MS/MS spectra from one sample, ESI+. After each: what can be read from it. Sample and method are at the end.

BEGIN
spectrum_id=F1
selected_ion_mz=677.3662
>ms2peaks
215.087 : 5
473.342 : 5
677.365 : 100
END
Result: Ion formula probably C35H58KO10+. Another ion of the same compound would help confirm this. Confidence 0.53. Eluted at 8.2 min.
Fragment ions: 677.365: C35H58KO10+ (precursor); 215.087: C17H11+

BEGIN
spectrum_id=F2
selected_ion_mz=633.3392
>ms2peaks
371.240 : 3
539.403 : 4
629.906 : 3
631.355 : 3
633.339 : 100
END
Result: Ion formula probably C33H54KO9+. Another ion of the same compound would help confirm this. Eluted at 8.3 min.

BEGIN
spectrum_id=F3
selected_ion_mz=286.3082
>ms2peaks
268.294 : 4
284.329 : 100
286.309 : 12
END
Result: Ion formula probably C18H40NO+. This scan alone may not settle the call. Some main peaks are unassigned, so the spectrum may be mixed. Eluted at 8.4 min.

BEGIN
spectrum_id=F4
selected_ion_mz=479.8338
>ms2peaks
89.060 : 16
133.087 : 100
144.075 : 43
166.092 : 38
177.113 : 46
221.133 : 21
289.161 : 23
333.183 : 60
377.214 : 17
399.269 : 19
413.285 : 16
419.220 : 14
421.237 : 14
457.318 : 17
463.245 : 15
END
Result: By mass alone: 144.075 C5H10N3O2+, 89.060 C4H9O2+. Eluted at 9.4 min.

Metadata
Species named by the depositors: Homo sapiens
Acquired on: maXis
Sample: material: child mattress dust; health: asthma
Project: Mattress Dust
Repository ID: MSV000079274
